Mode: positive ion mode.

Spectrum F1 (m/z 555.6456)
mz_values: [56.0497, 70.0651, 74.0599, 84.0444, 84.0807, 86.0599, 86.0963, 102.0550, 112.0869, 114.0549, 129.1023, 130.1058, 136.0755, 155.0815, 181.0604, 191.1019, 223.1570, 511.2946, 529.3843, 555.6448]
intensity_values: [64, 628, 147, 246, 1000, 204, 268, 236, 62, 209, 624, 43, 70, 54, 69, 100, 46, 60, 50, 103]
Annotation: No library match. No confident formula. Low-mass fragments fit 129.1023 C6H13N2O+, 86.0963 C5H12N+, 84.0807 C5H10N+, 84.0444 C4H6NO+, 70.0651 C4H8N+. Commonly read as 86.0963 (leucine or isoleucine immonium), 84.0807 (lysine or pipecolate immonium), 84.0444 (glutamate or glutamine fragment), though other structures fit. RT = 210 s

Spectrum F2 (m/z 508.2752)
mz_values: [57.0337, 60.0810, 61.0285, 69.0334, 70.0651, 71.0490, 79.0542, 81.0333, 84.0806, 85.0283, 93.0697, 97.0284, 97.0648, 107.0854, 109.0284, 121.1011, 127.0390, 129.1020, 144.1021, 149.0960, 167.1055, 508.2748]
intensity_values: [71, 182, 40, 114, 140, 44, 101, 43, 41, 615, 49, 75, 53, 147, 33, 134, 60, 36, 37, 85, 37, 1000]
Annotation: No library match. Ranked ion formulas (unconfirmed): C23H42NO11+ (score 0.89, explains 94%). Under C23H42NO11+: fragments: 121.1011 C9H13+, 107.0854 C8H11+, 85.0283 C4H5O2+. RT = 206 s

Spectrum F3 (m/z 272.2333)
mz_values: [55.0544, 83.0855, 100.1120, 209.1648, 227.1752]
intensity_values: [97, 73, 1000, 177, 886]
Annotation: Likely formula C14H29N3O2 ([M+H]+, ion C14H30N3O2+). This scan alone may not settle the call. RT = 206 s.
Possible structures for C14H29N3O2 [M+H]+ (probability): 13% CCCCC(=O)NCCCCNCCCNC(C)=O (in silico); 4% CCCCC(=O)NCCCNCCCCNC(C)=O (in silico); 83% none of these

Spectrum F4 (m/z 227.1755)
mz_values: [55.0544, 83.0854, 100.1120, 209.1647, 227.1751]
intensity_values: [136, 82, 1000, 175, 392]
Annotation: Main product ions: 209.1647 C12H21N2O+, 100.1120 C6H14N+, 83.0854 C6H11+, 55.0544 C4H7+. Tentatively 1,8-diazacyclotetradecane-2,7-dione, O=C1CCCCC(=O)NCCCCCCN1 (C12H22N2O2, [M+H]+). RT = 207 s.
Possible structures for C12H22N2O2 [M+H]+ (probability): 63% 1,8-diazacyclotetradecane-2,7-dione, O=C1CCCCC(=O)NCCCCCCN1; 37% none of these

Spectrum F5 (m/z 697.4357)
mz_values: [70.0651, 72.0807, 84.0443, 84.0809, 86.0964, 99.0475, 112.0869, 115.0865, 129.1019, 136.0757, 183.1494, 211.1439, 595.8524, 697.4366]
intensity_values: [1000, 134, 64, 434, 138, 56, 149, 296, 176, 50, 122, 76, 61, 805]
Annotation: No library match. Ranked ion formulas (unconfirmed): C35H61N4O10+ (score 0.20, explains 91%). Low-mass fragments fit 129.1019 C6H13N2O+, 115.0865 C5H11N2O+, 112.0869 C5H10N3+, 84.0809 C5H10N+, 70.0651 C4H8N+. Commonly read as 84.0809 (lysine or pipecolate immonium), 70.0651 (proline immonium), though other structures fit. RT = 211 s

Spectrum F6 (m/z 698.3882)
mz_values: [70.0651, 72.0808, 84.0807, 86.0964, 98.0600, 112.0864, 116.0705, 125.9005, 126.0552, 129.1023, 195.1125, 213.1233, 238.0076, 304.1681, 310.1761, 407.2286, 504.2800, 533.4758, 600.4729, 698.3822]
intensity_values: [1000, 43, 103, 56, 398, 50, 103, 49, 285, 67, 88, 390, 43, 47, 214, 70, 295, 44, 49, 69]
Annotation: Assigned ions: 504.2800 C25H38N5O6+, 213.1233 C10H17N2O3+, 98.0600 C5H8NO+, 70.0651 C4H8N+. Likely O=C(O)C1CCCN1C(=O)C1CCCN1C(=O)C1CCCN1C(=O)C1CCCN1C(=O)C1CCCN1C(=O)C1CCCN1C(=O)C1CCCN1 or a close isomer (C35H51N7O8, [M+H]+). Class: Carboxylic acids and derivatives. RT = 209 s.
Possible structures for C35H51N7O8 [M+H]+ (probability): 72% O=C(O)C1CCCN1C(=O)C1CCCN1C(=O)C1CCCN1C(=O)C1CCCN1C(=O)C1CCCN1C(=O)C1CCCN1C(=O)C1CCCN1; 28% none of these

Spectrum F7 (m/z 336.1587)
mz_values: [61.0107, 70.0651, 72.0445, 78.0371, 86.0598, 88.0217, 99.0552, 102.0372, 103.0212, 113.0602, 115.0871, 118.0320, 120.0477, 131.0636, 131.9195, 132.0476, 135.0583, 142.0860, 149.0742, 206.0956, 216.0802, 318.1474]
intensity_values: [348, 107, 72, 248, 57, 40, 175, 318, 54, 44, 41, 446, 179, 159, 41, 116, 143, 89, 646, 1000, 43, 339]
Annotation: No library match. Ranked ion formulas (unconfirmed): C13H26N3O5S+ (score 0.59, explains 98%). The first would be C13H25N3O5S as [M+H]+. Mass differences fit H2O to 318.1474. Low-mass fragments fit 142.0860 C7H12NO2+, 99.0552 C4H7N2O+, 86.0598 C4H8NO+, 72.0445 C3H6NO+, 70.0651 C4H8N+. RT = 213 s

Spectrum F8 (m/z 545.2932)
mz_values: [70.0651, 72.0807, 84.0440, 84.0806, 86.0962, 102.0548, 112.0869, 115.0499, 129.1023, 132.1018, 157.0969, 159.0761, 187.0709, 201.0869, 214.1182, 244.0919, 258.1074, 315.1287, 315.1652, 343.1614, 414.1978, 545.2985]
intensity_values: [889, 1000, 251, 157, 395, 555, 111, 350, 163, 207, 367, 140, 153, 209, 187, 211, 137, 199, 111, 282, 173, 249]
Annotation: Fragments: 157.0969 C7H13N2O2+, 115.0499 C4H7N2O2+, 102.0548 C4H8NO2+, 86.0962 C5H12N+, 72.0807 C4H10N+, 70.0651 C4H8N+. Best ion formula, uncertain: C23H41N6O9+. RT = 216 s

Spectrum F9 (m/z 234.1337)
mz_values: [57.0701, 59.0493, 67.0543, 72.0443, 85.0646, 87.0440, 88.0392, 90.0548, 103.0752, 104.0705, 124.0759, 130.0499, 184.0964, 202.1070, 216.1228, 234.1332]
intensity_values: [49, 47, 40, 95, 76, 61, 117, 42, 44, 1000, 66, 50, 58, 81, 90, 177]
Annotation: Fragments: 104.0705 C4H10NO2+, 88.0392 C3H6NO2+, 72.0443 C3H6NO+. Tentatively Methyl pantothenate, COC(=O)CCNC(=O)C(O)C(C)(C)CO (C10H19NO5, [M+H]+). Class: Carboxylic acids and derivatives. RT = 214 s.
Possible structures for C10H19NO5 [M+H]+ (probability): 65% Methyl pantothenate, COC(=O)CCNC(=O)C(O)C(C)(C)CO; 35% none of these

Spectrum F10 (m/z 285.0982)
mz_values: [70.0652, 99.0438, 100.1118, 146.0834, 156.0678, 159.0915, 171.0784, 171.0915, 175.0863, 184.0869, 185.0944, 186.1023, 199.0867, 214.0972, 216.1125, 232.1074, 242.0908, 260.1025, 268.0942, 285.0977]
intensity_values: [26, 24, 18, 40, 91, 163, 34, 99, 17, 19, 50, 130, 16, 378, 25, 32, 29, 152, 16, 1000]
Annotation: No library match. No confident formula. Low-mass fragments fit 171.0915 C11H11N2+, 159.0915 C10H11N2+, 99.0438 C5H7O2+, 70.0652 C4H8N+. Commonly read as 159.0915 (tryptophan immonium), though other structures fit. RT = 212 s

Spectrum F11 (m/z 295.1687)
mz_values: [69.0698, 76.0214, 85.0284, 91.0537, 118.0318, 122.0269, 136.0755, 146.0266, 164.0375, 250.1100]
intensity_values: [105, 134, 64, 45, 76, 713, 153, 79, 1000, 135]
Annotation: Best ion formula, uncertain: C12H27N2O4S+. Another ion of the same compound would help confirm this. RT = 210 s

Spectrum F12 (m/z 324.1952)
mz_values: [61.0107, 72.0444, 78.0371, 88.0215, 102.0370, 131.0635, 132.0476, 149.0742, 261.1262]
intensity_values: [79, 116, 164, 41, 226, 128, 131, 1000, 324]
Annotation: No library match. Ranked ion formulas (unconfirmed): C13H30N3O4S+ (score 0.47, explains 89%). Low-mass fragments fit 72.0444 C3H6NO+. RT = 208 s

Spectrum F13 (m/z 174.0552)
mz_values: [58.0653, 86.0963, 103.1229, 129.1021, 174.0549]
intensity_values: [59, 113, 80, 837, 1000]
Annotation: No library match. No confident formula. RT = 210 s

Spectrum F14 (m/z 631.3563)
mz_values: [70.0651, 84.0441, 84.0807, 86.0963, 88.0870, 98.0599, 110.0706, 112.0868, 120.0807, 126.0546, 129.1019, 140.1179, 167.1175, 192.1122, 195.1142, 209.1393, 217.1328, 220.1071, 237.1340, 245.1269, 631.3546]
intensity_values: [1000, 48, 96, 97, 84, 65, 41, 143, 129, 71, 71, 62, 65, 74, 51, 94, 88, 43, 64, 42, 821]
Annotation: Peaks explained: 209.1393 C10H17N4O+, 120.0807 C8H10N+, 112.0868 C5H10N3+, 86.0963 C5H12N+, 84.0807 C5H10N+, 70.0651 C4H8N+. Best ion formula, uncertain: C30H47N8O7+. RT = 211 s

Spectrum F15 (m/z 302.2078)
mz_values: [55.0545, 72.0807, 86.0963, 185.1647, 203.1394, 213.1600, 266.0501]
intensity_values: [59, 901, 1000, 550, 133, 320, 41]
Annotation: Peaks explained: 86.0963 C5H12N+, 72.0807 C4H10N+. [M+H]+ of C14H27N3O4; a weak lead is Ile-Val-Ala, CCC(C)C(N)C(=O)NC(C(=O)NC(C)C(=O)O)C(C)C or something close to it. Class: Polypeptides. RT = 217 s.
Possible structures for C14H27N3O4 [M+H]+ (probability): 24% Ile-Val-Ala, CCC(C)C(N)C(=O)NC(C(=O)NC(C)C(=O)O)C(C)C; 4% Val-Ile-Ala, CCC(C)C(NC(=O)C(N)C(C)C)C(=O)NC(C)C(=O)O; 3% Leu-Val-Ala, CC(C)CC(N)C(=O)NC(C(=O)NC(C)C(=O)O)C(C)C; 69% none of these

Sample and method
Organism: Mus musculus
MS platform: Q Exactive
Preparation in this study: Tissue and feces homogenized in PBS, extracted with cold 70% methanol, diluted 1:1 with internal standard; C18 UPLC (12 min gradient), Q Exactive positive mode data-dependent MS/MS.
Material: kidney
Genotype: Baat knockout
Extract: 70% methanol
Title: BAAT knockout mouse metabolome
MassIVE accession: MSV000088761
